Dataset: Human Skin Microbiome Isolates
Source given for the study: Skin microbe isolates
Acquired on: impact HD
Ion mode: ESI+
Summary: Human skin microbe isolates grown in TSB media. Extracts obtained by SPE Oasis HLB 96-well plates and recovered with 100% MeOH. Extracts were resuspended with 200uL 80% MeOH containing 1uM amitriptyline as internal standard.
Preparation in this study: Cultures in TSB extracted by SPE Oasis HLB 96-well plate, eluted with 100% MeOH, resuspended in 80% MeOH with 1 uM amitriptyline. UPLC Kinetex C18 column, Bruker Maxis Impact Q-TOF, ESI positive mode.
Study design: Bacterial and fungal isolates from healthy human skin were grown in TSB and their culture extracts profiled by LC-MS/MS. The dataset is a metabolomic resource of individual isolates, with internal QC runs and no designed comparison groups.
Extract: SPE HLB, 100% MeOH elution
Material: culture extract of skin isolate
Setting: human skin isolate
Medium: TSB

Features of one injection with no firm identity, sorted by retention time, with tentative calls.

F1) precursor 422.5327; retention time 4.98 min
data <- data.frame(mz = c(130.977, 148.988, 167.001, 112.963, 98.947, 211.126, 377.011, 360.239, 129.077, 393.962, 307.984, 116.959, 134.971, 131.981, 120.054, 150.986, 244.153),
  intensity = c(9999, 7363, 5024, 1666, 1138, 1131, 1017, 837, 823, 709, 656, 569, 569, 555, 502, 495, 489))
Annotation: Reads as inorganic or metal-containing ion.

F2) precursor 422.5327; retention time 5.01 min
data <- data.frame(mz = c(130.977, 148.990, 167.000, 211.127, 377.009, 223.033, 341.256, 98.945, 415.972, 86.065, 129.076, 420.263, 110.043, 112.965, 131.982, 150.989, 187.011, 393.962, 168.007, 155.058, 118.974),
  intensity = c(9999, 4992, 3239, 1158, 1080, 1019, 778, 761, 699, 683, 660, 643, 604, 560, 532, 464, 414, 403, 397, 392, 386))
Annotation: Reads as inorganic or metal-containing ion.

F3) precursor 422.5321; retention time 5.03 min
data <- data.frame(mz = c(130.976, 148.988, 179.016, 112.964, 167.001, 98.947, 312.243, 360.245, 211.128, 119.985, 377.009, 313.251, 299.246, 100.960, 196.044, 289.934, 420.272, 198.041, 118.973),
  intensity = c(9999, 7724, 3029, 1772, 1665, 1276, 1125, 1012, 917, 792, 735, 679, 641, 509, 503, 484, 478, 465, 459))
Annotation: Reads as inorganic or metal-containing ion. A better scan would help confirm this.

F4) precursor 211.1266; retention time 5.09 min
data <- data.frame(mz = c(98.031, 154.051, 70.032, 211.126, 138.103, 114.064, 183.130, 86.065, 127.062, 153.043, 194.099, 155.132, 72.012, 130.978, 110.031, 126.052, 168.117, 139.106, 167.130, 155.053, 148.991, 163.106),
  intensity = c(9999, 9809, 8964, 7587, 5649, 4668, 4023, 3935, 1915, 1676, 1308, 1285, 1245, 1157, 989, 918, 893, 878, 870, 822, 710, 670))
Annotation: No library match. No formula scored well. Mass differences fit NH3 to 194.099, CO to 183.130.

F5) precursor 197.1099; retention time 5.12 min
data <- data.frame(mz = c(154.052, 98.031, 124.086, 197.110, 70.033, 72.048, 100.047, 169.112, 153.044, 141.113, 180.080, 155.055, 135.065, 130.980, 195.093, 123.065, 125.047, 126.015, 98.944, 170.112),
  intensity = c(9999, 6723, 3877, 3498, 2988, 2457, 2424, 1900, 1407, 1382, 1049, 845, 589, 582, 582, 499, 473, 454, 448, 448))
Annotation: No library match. No formula scored well.

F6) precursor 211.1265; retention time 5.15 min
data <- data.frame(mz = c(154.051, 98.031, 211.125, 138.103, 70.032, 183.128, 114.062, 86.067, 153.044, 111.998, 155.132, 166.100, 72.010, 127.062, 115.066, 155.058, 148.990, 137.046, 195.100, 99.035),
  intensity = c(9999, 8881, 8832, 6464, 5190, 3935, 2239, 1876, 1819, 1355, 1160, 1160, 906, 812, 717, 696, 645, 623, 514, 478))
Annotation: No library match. No formula scored well.

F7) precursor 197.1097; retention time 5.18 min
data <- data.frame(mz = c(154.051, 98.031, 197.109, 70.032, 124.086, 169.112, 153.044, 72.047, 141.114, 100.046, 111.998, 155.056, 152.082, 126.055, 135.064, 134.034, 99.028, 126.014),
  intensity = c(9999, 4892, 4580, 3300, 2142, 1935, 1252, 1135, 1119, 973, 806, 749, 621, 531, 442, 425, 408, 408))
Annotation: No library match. No formula scored well.

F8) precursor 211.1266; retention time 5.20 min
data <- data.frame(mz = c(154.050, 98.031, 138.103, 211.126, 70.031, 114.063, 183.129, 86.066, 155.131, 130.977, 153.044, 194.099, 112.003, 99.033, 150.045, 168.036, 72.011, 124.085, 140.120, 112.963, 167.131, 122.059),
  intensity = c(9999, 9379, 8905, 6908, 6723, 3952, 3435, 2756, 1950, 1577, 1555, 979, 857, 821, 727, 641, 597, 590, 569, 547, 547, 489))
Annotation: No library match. No formula scored well.

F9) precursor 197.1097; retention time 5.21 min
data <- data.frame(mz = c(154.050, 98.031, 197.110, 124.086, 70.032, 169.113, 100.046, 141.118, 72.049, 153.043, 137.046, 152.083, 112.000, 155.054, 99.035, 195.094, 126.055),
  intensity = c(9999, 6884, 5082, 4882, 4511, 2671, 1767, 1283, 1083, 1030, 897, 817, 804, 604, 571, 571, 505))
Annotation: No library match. No formula scored well.

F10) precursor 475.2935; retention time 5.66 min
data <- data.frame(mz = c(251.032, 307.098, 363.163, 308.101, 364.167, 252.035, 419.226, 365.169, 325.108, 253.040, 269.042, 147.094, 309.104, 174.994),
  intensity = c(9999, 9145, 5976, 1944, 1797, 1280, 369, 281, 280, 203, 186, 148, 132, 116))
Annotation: Best ion formula, uncertain: C26H35N8O+. This ion alone may not settle the call. Some main peaks are unassigned, so the spectrum may be mixed.

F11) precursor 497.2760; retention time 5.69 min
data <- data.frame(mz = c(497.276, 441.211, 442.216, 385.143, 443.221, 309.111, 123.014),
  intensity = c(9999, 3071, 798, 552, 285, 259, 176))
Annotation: Best ion formula, uncertain: C26H34N8NaO+. A better scan would help confirm this.
Annotated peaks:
  497.276: C26H34N8NaO+ (precursor)
  441.211: C22H26N8NaO+ (C4H8 lost)
  309.111: C18H14N4Na+ (C8H20N4O lost)

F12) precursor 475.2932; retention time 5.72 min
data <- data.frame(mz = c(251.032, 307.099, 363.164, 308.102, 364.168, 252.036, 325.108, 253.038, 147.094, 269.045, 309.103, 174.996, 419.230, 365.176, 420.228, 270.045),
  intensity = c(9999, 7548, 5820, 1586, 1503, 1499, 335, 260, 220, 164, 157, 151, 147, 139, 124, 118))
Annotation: Best ion formula, uncertain: C26H35N8O+. This ion alone may not settle the call. Some main peaks are unassigned, so the spectrum may be mixed.

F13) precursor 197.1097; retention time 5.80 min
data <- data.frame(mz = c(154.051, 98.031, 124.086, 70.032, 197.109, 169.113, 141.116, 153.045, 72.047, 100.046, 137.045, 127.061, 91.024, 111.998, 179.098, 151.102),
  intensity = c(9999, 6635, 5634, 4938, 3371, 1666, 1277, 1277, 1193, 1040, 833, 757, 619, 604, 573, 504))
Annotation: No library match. No formula scored well. Mass differences fit CO to 169.113.

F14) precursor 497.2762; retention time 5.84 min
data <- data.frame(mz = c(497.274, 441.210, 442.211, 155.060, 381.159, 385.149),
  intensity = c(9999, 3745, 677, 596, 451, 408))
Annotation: Best ion formula, uncertain: C27H37N4O5+. A better scan would help confirm this.

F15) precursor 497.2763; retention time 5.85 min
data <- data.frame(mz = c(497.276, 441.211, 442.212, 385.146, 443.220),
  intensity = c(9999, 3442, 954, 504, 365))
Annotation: Best ion formula, uncertain: C27H37N4O5+. A better scan would help confirm this.

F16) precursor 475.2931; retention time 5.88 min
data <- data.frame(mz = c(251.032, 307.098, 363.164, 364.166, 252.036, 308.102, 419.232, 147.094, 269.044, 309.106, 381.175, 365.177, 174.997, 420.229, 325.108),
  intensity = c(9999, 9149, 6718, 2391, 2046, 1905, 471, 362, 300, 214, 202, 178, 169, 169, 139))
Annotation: Best ion formula, uncertain: C26H35N8O+. This ion alone may not settle the call. Some main peaks are unassigned, so the spectrum may be mixed.

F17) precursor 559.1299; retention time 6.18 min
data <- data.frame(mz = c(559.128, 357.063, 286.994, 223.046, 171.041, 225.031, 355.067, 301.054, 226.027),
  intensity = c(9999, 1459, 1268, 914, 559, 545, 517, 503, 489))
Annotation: Best ion formula, uncertain: C26H25ClN6NaO3S+. A better scan would help confirm this.
Annotated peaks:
  559.128: C26H25ClN6NaO3S+ (precursor)
  286.994: C10H5ClN4NaO3+
Candidates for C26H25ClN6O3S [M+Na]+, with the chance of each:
  0.08 N#CCCN(C1CCCC1)S(=O)(=O)c1ccc(Nc2ncc3c(n2)-c2ccc(Cl)cc2NC(=O)C3)cc1
  0.03 [C-]#[N+]CCN(C1CCCC1)S(=O)(=O)c1ccc(Nc2ncc3c(n2)-c2ccc(Cl)cc2NC(=O)C3)cc1
  0.89 none of these

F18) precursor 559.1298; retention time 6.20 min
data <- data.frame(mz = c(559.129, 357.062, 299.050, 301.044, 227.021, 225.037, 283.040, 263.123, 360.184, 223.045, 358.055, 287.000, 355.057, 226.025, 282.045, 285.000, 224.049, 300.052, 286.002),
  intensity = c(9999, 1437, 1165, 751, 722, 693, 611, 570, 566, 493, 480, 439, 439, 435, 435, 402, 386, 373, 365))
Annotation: Best ion formula, uncertain: C26H25ClN6NaO3S+. A better scan would help confirm this.
Annotated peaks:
  559.129: C26H25ClN6NaO3S+ (precursor)
  360.184: C23H24N2O2+•
  357.062: C17H11ClN6Na+
  225.037: C14H9OS+
Candidates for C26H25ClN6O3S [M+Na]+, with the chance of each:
  0.08 N#CCCN(C1CCCC1)S(=O)(=O)c1ccc(Nc2ncc3c(n2)-c2ccc(Cl)cc2NC(=O)C3)cc1
  0.03 [C-]#[N+]CCN(C1CCCC1)S(=O)(=O)c1ccc(Nc2ncc3c(n2)-c2ccc(Cl)cc2NC(=O)C3)cc1
  0.89 none of these

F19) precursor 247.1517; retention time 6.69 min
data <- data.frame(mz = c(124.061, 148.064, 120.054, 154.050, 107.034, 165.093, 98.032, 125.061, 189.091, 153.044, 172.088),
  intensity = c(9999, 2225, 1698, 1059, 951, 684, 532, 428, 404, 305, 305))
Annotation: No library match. No formula scored well.

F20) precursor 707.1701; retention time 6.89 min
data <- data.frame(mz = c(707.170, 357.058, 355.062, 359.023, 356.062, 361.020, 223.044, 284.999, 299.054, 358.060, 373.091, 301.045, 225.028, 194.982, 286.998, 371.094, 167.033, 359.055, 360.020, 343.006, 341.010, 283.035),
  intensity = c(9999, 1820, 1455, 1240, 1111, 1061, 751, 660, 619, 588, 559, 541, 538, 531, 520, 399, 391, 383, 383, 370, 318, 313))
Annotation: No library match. Tentative formulas, best first: C30H35N4O12S2+ 0.09.

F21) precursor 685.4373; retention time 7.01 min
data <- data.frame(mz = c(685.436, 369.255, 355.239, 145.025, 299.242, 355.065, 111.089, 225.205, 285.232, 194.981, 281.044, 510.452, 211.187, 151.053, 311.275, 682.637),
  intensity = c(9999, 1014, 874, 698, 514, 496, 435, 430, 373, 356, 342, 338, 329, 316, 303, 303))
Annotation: Ion formula C42H63NaO4P+; adduct and structure open. This ion alone may not settle the call.

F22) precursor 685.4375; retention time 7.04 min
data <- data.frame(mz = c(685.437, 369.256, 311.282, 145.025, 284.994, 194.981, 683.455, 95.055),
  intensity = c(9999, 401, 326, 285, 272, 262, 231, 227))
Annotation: Ion formula C42H63NaO4P+; adduct and structure open. This ion alone may not settle the call.
